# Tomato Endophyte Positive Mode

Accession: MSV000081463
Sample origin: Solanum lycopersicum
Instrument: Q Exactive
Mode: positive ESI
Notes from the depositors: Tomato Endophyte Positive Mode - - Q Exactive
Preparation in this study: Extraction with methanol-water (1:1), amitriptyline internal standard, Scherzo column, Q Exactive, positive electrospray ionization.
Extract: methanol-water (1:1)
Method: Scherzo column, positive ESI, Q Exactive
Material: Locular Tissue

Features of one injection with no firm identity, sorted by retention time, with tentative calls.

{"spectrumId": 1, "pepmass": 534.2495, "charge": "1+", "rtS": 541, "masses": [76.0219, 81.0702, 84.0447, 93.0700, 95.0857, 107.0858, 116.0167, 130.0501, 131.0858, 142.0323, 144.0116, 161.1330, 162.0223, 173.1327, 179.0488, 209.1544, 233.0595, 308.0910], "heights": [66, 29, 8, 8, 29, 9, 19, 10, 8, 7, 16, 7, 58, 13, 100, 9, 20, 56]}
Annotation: C23H40N3O9S+; most likely C23H39N3O9S as [M+H]+. No structure assigned. Confidence 0.89.
Peaks:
- 76.0219 = C2H6NS+
- 81.0702 = C6H9+
- 84.0447 = C4H6NO+
- 93.0700 = C7H9+
- 95.0857 = C7H11+
- 107.0858 = C8H11+
- 116.0167 = C4H6NOS+
- 130.0501 = C5H8NO3+
- 131.0858 = C10H11+
- 142.0323 = C6H8NOS+
- 144.0116 = C5H6NO2S+
- 161.1330 = C12H17+
- 162.0223 = C5H8NO3S+
- 173.1327 = C13H17+
- 209.1544 = C13H21O2+
- 308.0910 = C10H18N3O6S+

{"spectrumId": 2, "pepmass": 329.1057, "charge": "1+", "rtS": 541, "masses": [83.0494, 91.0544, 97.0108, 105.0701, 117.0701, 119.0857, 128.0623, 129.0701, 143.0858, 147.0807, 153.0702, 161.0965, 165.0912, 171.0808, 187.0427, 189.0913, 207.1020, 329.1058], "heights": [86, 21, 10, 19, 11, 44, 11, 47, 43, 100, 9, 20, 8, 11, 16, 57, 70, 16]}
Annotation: C15H21O6S+; most likely C15H20O6S as [M+H]+. No structure assigned. Confidence 0.78.
Peaks:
- 83.0494 = C5H7O+
- 91.0544 = C7H7+
- 97.0108 = C5H5S+
- 105.0701 = C8H9+
- 117.0701 = C9H9+
- 119.0857 = C9H11+
- 128.0623 = C10H8+•
- 129.0701 = C10H9+
- 143.0858 = C11H11+
- 147.0807 = C10H11O+
- 153.0702 = C12H9+
- 161.0965 = C11H13O+
- 165.0912 = C10H13O2+
- 171.0808 = C12H11O+
- 187.0427 = C8H11O3S+
- 189.0913 = C12H13O2+
- 207.1020 = C12H15O3+
- 329.1058 = precursor

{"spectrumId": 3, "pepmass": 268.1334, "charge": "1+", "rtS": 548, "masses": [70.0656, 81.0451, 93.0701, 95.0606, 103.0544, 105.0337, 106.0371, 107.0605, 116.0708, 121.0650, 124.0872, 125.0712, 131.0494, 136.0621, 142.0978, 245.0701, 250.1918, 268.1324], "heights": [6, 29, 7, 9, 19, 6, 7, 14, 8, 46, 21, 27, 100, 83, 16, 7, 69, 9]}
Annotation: The ion is C17H18NO2+.

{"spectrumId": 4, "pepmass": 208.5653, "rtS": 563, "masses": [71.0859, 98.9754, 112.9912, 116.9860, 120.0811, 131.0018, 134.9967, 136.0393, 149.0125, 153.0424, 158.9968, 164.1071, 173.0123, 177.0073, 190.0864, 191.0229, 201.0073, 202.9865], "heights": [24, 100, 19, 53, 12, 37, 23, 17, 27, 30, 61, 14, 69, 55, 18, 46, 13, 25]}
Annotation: Unknown.

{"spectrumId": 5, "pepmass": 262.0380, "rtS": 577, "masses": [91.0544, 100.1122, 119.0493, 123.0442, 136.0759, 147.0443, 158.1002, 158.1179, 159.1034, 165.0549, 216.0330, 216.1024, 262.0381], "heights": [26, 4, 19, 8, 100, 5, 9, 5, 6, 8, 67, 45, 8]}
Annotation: [M+H]+ of C9H11NO6S, probably tyrosine O-sulfate, NC(Cc1ccc(OS(=O)(=O)O)cc1)C(=O)O. Likely class: Carboxylic acids and derivatives. Confidence 0.74.
Candidates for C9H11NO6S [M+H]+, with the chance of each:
- tyrosine O-sulfate, NC(Cc1ccc(OS(=O)(=O)O)cc1)C(=O)O, p=74%
- not listed, p=26%
Peaks:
- 91.0544 = C7H7+ benzyl/tropylium
- 119.0493 = C8H7O+
- 123.0442 = C7H7O2+
- 136.0759 = C8H10NO+ tyrosine immonium
- 165.0549 = C9H9O3+ loss of H3NO3S
- 216.0330 = C8H10NO4S+ loss of CH2O2
- 262.0381 = precursor

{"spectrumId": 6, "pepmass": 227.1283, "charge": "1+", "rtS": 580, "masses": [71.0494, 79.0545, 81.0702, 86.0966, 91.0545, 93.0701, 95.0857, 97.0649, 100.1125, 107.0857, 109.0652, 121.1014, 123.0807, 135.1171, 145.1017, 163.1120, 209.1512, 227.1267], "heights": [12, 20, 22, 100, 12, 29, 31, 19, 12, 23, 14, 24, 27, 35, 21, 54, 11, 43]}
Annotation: Mass differences fit CH2O2 + H2O to 163.1120, C5H8O4 to 95.0857, C6H10O4 to 81.0702. Low-mass fragments fit 163.1120 C11H15O+, 135.1171 C10H15+, 123.0807 C8H11O+, 121.1014 C9H13+, 109.0652 C7H9O+, 107.0857 C8H11+, 97.0649 C6H9O+, 95.0857 C7H11+, 93.0701 C7H9+, 91.0545 C7H7+, 86.0966 C5H12N+, 81.0702 C6H9+, 79.0545 C6H7+, 71.0494 C4H7O+.

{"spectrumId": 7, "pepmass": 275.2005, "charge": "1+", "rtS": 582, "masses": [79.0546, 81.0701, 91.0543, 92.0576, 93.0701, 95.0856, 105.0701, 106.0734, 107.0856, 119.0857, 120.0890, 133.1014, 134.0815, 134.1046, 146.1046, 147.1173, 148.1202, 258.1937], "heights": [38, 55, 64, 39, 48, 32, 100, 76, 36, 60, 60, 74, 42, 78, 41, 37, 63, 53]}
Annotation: Low-mass fragments fit 147.1173 C11H15+, 133.1014 C10H13+, 119.0857 C9H11+, 107.0856 C8H11+, 105.0701 C8H9+, 95.0856 C7H11+, 93.0701 C7H9+, 91.0543 C7H7+, 81.0701 C6H9+, 79.0546 C6H7+.

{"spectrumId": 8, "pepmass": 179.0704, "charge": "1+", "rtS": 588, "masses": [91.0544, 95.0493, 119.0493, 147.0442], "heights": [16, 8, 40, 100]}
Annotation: [M+H]+ of C10H10O3; probably Methyl 4-hydroxycinnamate, COC(=O)C=Cc1ccc(O)cc1 or a near isomer. Confidence 0.74.
Candidates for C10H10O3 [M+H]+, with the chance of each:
- Methyl 4-hydroxycinnamate, COC(=O)C=Cc1ccc(O)cc1, p=33%
- methyl (2E)-3-(3-hydroxyphenyl)acrylate, COC(=O)C=Cc1cccc(O)c1, p=4%
- not listed, p=63%
Peaks:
- 91.0544 = C7H7+ loss of C3H4O3
- 95.0493 = C6H7O+ loss of C4H4O2
- 119.0493 = C8H7O+ loss of C2H4O2
- 147.0442 = C9H7O2+ loss of CH4O

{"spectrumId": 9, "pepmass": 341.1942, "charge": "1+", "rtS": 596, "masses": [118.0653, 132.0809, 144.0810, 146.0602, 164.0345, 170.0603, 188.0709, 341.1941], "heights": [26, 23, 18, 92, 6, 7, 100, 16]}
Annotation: Low-mass fragments fit 144.0810 C10H10N+, 132.0809 C9H10N+, 118.0653 C8H8N+.

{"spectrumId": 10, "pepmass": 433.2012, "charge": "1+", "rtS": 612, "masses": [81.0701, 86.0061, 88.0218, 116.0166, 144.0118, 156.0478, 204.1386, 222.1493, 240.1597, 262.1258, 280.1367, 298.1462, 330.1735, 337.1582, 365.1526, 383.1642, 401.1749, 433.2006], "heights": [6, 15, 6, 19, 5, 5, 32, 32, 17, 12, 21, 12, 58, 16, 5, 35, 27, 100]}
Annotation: Tentative formulas, best first: C19H33N2O7S+ (score 0.19, explains 95%). Mass differences fit CH4O to 401.1749. Low-mass fragments fit 81.0701 C6H9+.

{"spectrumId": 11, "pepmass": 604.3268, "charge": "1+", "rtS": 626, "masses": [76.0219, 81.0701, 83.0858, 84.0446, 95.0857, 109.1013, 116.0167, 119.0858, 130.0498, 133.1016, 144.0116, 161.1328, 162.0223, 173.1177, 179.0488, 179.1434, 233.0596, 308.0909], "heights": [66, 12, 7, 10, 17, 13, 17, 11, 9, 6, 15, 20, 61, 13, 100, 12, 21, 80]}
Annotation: Tentative composition C28H50N3O9S+. Confidence 0.69.
Peaks:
- 76.0219 = C2H6NS+
- 81.0701 = C6H9+
- 83.0858 = C6H11+
- 84.0446 = C4H6NO+
- 95.0857 = C7H11+
- 109.1013 = C8H13+
- 116.0167 = C4H6NOS+
- 119.0858 = C9H11+
- 130.0498 = C5H8NO3+
- 133.1016 = C10H13+
- 144.0116 = C5H6NO2S+
- 161.1328 = C12H17+
- 162.0223 = C5H8NO3S+
- 173.1177 = C9H17O3+
- 179.1434 = C12H19O+

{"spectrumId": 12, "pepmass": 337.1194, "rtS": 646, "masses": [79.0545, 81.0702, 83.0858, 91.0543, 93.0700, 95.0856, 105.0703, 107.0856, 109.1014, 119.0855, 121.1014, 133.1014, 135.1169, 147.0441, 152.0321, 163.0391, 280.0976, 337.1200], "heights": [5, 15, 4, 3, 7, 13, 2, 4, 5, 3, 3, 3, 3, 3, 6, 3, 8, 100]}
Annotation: Tentative formulas, best first: C19H17N2O4+ (score 0.35, explains 94%). Low-mass fragments fit 135.1169 C10H15+, 133.1014 C10H13+, 121.1014 C9H13+, 119.0855 C9H11+, 109.1014 C8H13+, 107.0856 C8H11+, 105.0703 C8H9+, 95.0856 C7H11+, 93.0700 C7H9+, 91.0543 C7H7+, 83.0858 C6H11+, 81.0702 C6H9+, 79.0545 C6H7+.

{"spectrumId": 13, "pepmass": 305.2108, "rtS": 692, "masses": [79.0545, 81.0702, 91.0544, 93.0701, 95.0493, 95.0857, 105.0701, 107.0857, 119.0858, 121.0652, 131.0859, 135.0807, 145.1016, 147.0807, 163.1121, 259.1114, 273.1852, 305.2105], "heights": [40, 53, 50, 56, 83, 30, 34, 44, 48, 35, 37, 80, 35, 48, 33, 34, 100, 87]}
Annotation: Mass differences fit CH4O to 273.1852. Low-mass fragments fit 163.1121 C11H15O+, 145.1016 C11H13+, 135.0807 C9H11O+, 131.0859 C10H11+, 121.0652 C8H9O+, 119.0858 C9H11+, 107.0857 C8H11+, 105.0701 C8H9+, 95.0857 C7H11+, 95.0493 C6H7O+, 93.0701 C7H9+, 91.0544 C7H7+, 81.0702 C6H9+, 79.0545 C6H7+.

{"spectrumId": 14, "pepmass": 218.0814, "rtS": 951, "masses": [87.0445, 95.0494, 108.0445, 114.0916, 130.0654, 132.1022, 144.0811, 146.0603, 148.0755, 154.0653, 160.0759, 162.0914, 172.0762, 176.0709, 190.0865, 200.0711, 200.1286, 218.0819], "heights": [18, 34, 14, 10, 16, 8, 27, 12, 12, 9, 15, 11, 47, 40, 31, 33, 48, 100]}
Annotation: The ion is C12H12NO3+. Confidence 0.99.
Candidates, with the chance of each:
- O=Cc1ccc(CO)n1Cc1ccc(CO)o1 as [M+H-H2O]+, p=19%
- 7-hydroxy-4,4a,6,7-tetrahydrophenoxazin-3-one, O=C1C=CC2=NC3=C(CC(O)C=C3)OC2C1 as [M+H]+, p=3%
- not listed, p=78%
Peaks:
- 87.0445 = C4H7O2+
- 95.0494 = C6H7O+
- 108.0445 = C6H6NO+
- 130.0654 = C9H8N+ loss of C3H4O3
- 144.0811 = C10H10N+ loss of C2H2O3
- 146.0603 = C9H8NO+ loss of C3H4O2
- 148.0755 = C9H10NO+ loss of C3H2O2
- 154.0653 = C11H8N+ loss of CH2O2 + H2O
- 160.0759 = C10H10NO+ loss of C2H2O2
- 162.0914 = C10H12NO+ loss of C2O2
- 172.0762 = C11H10NO+ loss of CH2O2
- 176.0709 = C10H10NO2+ loss of C2H2O
- 190.0865 = C11H12NO2+ loss of CO
- 200.0711 = C12H10NO2+ loss of H2O
- 218.0819 = precursor

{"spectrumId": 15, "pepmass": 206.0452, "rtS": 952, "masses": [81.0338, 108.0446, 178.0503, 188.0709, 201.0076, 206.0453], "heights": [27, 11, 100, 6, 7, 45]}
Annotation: Tentatively xanthurenic acid, O=C(O)c1cc(O)c2cccc(O)c2n1 or a related isomer (C10H7NO4, [M+H]+). Confidence 0.54.
Candidates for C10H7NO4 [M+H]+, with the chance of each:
- xanthurenic acid, O=C(O)c1cc(O)c2cccc(O)c2n1, p=23%
- 5-hydroxy-1-oxo-2H-isoquinoline-3-carboxylic acid, O=C(O)c1cc2c(O)cccc2c(=O)[nH]1, p=7%
- (8-hydroxy-4-oxo-1H-quinolin-2-yl) formate, O=COc1cc(=O)c2cccc(O)c2[nH]1, p=5%
- 6-hydroxykynurenic acid, O=C(O)c1cc(=O)c2cc(O)ccc2[nH]1, p=4%
- not listed, p=61%
Peaks:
- 81.0338 = C5H5O+
- 108.0446 = C6H6NO+ loss of C4H2O3
- 178.0503 = C9H8NO3+ loss of CO
- 206.0453 = precursor
